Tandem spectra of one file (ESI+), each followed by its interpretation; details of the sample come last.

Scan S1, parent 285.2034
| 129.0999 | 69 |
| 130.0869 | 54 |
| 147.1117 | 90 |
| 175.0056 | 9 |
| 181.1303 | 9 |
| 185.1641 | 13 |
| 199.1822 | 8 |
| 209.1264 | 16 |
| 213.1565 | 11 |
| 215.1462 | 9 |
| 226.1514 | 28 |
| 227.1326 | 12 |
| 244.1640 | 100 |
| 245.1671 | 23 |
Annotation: Unknown. tR 3.0 min.

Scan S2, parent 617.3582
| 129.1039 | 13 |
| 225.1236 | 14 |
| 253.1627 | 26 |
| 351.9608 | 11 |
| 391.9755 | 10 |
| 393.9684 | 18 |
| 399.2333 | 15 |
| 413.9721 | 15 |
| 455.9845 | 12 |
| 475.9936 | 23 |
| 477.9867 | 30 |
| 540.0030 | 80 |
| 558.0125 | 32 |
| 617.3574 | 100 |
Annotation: Ion C26H49N8O9+, likely [M+H]+ of C26H48N8O9; structure open. Some main peaks are unassigned, so the spectrum may be mixed. tR 3.1 min.

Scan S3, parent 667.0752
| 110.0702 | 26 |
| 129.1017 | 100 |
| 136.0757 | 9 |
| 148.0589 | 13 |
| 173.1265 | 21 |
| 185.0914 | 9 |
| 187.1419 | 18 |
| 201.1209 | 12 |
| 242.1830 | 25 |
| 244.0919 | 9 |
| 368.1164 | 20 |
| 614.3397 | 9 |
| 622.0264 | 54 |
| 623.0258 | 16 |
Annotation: Small ions: 136.0757 C8H10NO+, 110.0702 C5H8N3+. Commonly read as 110.0702 (histidine immonium), though other structures fit. tR 3.1 min.

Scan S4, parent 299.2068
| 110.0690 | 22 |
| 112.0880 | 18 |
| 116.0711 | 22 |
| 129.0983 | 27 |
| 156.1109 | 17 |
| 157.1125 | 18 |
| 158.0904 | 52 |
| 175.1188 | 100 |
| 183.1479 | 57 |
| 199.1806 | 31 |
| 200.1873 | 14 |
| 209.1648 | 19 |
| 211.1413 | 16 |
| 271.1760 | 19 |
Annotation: Losses from the precursor: C2H4 to 271.1760. tR 3.2 min.

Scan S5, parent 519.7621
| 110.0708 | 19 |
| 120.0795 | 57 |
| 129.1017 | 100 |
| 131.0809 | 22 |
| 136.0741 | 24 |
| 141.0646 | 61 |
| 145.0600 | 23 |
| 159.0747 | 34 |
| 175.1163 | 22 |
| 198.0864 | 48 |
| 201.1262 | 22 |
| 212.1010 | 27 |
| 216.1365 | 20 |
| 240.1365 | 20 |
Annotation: Small ions: 145.0600 C5H9N2O3+, 141.0646 C6H9N2O2+, 131.0809 C5H11N2O2+, 110.0708 C5H8N3+. Commonly read as 110.0708 (histidine immonium), though other structures fit. tR 3.2 min.

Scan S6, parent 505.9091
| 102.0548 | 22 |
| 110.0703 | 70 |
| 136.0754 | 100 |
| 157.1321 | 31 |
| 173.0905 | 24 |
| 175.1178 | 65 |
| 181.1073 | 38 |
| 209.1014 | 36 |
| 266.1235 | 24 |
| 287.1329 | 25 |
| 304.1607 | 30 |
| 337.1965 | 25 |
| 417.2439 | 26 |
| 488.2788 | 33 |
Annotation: Small ions: 136.0754 C8H10NO+, 110.0703 C5H8N3+, 102.0548 C4H8NO2+. Commonly read as 136.0754 (tyrosine immonium), 110.0703 (histidine immonium), though other structures fit. tR 3.2 min.

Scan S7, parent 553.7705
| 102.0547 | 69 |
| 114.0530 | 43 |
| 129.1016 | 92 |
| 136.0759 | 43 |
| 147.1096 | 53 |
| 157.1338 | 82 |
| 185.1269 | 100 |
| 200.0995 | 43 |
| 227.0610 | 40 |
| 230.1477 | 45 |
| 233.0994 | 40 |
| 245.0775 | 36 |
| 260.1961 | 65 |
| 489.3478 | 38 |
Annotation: Small ions: 136.0759 C8H10NO+, 102.0547 C4H8NO2+. Commonly read as 136.0759 (tyrosine immonium), though other structures fit. tR 3.2 min.

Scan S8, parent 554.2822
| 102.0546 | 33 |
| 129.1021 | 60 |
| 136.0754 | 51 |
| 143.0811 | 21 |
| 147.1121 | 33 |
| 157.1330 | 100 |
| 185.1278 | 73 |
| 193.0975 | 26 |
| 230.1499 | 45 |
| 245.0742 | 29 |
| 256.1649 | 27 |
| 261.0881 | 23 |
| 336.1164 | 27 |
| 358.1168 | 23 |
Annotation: Small ions: 157.1330 C8H17N2O+, 147.1121 C6H15N2O2+, 143.0811 C6H11N2O2+, 136.0754 C8H10NO+, 102.0546 C4H8NO2+. Commonly read as 136.0754 (tyrosine immonium), though other structures fit. Tentative formulas, best first: C28H41N3NaO7+ (96% of fragment height). tR 3.2 min.

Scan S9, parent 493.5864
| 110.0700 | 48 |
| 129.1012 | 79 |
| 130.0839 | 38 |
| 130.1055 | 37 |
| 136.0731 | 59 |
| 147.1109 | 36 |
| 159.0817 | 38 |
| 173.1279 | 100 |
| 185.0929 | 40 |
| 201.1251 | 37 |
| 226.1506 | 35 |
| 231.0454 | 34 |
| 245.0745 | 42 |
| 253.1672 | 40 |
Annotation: Small ions: 173.1279 C8H17N2O2+. tR 3.3 min.

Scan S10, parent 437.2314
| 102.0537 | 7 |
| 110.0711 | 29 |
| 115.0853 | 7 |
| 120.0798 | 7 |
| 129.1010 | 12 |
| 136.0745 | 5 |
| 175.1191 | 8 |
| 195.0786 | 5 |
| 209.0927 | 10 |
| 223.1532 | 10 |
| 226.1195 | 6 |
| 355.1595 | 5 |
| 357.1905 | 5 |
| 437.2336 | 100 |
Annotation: Not annotated. tR 3.3 min.

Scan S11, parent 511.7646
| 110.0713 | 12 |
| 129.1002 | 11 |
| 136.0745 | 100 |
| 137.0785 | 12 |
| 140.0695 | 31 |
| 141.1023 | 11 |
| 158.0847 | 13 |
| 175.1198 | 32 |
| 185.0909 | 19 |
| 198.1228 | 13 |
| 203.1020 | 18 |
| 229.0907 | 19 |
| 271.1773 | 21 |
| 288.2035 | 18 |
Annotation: Small ions: 141.1023 C7H13N2O+. tR 3.3 min.

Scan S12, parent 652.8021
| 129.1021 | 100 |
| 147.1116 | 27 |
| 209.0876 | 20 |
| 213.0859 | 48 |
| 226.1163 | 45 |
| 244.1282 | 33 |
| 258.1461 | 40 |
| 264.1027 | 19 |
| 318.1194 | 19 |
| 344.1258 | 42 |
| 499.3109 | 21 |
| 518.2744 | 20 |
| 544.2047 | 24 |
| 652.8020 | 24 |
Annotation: Small ions: 147.1116 C6H15N2O2+. tR 3.3 min.

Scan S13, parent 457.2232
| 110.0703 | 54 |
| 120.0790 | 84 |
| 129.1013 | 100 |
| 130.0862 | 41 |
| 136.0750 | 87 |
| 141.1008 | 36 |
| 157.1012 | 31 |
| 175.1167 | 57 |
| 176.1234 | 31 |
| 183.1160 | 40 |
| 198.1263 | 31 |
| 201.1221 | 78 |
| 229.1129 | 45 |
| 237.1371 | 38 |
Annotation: Small ions: 157.1012 C12H13+, 130.0862 C6H12NO2+, 110.0703 C5H8N3+. Commonly read as 110.0703 (histidine immonium), though other structures fit. tR 3.3 min.

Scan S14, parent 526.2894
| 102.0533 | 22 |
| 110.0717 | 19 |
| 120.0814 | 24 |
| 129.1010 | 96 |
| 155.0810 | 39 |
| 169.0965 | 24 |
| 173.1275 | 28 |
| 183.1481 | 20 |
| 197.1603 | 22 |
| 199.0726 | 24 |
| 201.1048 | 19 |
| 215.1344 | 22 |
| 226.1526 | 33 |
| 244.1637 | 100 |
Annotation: Ion formula probably C25H46NNaO7P+. This spectrum alone may not be enough to confirm it. tR 3.3 min.

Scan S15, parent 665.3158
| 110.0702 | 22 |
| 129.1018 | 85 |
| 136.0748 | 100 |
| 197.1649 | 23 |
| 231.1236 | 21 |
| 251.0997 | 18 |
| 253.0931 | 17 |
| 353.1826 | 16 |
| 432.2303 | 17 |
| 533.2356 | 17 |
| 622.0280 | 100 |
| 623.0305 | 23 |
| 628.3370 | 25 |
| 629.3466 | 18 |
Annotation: Small ions: 110.0702 C5H8N3+. Commonly read as 110.0702 (histidine immonium), though other structures fit. tR 3.4 min.

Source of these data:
Sample origin: Homo sapiens
Mass spectrometer: maXis
Study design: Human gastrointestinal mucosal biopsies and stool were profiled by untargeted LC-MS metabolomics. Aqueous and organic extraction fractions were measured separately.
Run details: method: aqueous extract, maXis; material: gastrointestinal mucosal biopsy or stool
Dataset: Human dataset
Repository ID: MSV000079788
